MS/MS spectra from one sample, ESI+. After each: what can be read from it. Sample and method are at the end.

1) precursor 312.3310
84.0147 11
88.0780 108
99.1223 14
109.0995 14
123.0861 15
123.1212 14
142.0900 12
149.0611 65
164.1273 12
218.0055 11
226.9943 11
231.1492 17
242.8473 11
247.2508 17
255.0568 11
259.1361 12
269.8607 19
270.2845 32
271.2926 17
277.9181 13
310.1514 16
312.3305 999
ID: Losses from the precursor: C3H6 to 270.2845. Elutes at 7.9 min.

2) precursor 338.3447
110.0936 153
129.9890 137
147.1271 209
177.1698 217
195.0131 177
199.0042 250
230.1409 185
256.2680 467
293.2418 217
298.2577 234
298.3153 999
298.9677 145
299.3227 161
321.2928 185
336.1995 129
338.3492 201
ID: Ion formula probably C22H44NO+. This scan alone may not settle the call. Elutes at 8.1 min.

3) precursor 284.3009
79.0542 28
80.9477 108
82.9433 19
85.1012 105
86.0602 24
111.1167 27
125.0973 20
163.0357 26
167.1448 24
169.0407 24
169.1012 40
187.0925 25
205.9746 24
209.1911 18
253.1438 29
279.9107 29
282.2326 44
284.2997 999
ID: Fragments with one fitting formula: 79.0542 C6H7+. Elutes at 7.6 min.

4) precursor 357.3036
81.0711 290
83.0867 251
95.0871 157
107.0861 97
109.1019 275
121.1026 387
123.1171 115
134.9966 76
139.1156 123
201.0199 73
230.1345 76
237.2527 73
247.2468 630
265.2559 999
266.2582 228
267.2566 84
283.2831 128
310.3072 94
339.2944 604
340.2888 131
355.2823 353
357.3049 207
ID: Ion formula C21H41O4+; adduct and structure open. Elutes at 7.1 min.

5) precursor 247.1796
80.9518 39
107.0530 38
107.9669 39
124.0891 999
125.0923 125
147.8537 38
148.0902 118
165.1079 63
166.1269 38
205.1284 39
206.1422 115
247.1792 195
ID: Tentative formulas, best first: C15H23N2O+ (score 0.30, explains 37%). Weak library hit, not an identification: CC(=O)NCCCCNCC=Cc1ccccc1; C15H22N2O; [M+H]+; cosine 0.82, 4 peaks. Elutes at 8.4 min.

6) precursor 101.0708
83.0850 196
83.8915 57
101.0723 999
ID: Ion formula probably C4H9N2O+. This scan alone may not settle the call. Elutes at 7.4 min.

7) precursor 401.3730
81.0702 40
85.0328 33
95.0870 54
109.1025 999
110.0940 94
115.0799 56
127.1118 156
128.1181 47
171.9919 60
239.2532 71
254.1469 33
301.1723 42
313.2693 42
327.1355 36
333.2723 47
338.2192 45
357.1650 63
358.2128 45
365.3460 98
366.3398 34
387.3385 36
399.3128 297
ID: Fragments with one fitting formula: 109.1025 C8H13+. Tentative formulas, best first: C23H49N2O3+ (score 0.08, explains 31%). Elutes at 7.7 min.

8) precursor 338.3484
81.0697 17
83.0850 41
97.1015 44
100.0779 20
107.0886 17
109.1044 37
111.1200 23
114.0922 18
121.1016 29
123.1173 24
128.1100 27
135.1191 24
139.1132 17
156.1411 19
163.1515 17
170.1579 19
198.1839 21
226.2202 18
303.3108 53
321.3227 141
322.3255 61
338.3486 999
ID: Losses from the precursor: NH3 to 321.3227, H2O + NH3 to 303.3108. Fragments with one fitting formula: 123.1173 C9H15+, 121.1016 C9H13+, 114.0922 C6H12NO+, 97.1015 C7H13+, 83.0850 C6H11+, 81.0697 C6H9+. Elutes at 8.3 min.

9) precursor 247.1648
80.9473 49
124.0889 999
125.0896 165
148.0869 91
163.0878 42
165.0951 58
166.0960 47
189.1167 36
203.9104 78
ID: Ion formula probably C12H19N6+. This scan alone may not settle the call. Much of the strong signal is not assigned to this ion. Elutes at 8.3 min.

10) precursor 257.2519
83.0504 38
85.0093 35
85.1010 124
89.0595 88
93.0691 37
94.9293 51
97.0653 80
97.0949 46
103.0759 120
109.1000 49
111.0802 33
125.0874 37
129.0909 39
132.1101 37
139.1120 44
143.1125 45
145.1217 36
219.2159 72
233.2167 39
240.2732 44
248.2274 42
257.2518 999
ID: Unassigned. Elutes at 7.5 min.

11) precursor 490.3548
90.9708 71
100.1167 92
141.1128 78
147.0797 86 C10H11O+
155.1292 71
158.9680 133
173.0382 92
184.8924 118
226.9599 78
249.0737 183
305.1410 322 C17H21O5+
361.0755 89
361.1976 620
362.2071 408
417.2152 78
417.2664 183 C25H37O5+ (loss of C4H11N)
447.0002 112
473.3253 999 C29H45O5+ (loss of NH3)
474.3283 173
475.3385 73
487.3568 60
488.3195 118
ID: Ion formula probably C29H48NO5+. Another ion of the same compound would help confirm this. Elutes at 8.2 min.

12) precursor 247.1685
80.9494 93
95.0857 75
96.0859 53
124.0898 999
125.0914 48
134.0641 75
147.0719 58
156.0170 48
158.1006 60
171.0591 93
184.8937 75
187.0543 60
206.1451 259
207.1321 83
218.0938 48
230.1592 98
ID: Ion formula probably C16H23O2+. Elutes at 8.1 min.

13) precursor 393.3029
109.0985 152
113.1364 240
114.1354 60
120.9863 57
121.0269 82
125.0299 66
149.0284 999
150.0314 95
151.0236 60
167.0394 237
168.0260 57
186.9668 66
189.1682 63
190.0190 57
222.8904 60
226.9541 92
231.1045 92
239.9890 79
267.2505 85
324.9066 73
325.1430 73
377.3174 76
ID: Ion formula probably C24H41O4+. This scan alone may not settle the call. Much of the strong signal is not assigned to this ion. Elutes at 8.2 min.

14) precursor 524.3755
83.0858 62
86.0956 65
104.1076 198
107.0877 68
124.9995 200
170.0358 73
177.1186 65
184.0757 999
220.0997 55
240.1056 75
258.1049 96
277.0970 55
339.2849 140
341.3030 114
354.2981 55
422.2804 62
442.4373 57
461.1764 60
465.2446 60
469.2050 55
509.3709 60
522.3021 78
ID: Fragments with one fitting formula: 104.1076 C5H14NO+, 86.0956 C5H12N+, 83.0858 C6H11+. Commonly read as 104.1076 (choline), though other structures fit. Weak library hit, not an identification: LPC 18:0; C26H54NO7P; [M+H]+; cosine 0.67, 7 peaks. Elutes at 7.0 min.

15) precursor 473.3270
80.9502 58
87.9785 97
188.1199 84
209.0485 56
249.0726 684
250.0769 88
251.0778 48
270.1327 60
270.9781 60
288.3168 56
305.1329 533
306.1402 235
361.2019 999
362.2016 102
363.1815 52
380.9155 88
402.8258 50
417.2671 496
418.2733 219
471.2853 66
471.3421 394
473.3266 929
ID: Ion formula probably C29H45O5+. This scan alone may not settle the call. Elutes at 8.2 min.

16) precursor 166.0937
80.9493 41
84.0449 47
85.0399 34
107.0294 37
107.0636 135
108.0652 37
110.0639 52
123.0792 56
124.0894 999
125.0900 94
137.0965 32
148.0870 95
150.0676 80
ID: Ion formula probably C10H13O2+. What was isolated is the M+1 isotope of that ion. Elutes at 7.9 min.

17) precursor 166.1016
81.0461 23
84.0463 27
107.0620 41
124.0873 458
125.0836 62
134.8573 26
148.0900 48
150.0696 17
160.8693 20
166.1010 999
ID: Losses from the precursor: H2O to 148.0900. Elutes at 8.3 min.

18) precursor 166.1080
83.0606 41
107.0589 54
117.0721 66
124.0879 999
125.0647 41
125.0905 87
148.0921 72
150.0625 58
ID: Unknown. Elutes at 7.6 min.

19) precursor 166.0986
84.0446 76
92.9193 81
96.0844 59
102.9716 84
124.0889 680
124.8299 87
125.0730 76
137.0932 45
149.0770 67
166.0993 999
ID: Losses from the precursor: C2H2O to 124.0889. Fragments with one fitting formula: 84.0446 C4H6NO+. Elutes at 7.0 min.

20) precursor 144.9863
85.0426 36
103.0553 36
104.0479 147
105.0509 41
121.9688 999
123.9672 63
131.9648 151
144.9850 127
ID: Likely inorganic or metal-containing ion. Elutes at 8.4 min.

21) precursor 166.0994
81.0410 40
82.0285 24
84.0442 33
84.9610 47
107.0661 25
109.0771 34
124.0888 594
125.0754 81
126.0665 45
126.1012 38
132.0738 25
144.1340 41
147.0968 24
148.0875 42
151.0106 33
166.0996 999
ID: Losses from the precursor: C2H2O to 124.0888. Fragments with one fitting formula: 109.0771 C6H9N2+. Tentative formulas, best first: C6H17NO2P+ (score 0.13, explains 43%). Elutes at 8.0 min.

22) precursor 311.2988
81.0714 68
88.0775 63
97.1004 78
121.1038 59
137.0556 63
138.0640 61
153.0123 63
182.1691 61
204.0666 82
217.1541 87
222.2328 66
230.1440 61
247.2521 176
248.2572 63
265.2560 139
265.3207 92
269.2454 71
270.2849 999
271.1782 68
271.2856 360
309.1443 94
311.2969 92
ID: Losses from the precursor: C2H6O to 265.2560. Fragments with one fitting formula: 97.1004 C7H13+. Elutes at 7.5 min.

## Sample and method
Organism: Homo sapiens
MS platform: impact
This injection: method: C18 reverse phase, ESI positive, Maxis Impact HD; time: day 24; material: feces; clinical group: healthy; extract: ethanol-water (9:1)
Study: Malawi Legume Study
Keywords: Stool, metabolomics
MassIVE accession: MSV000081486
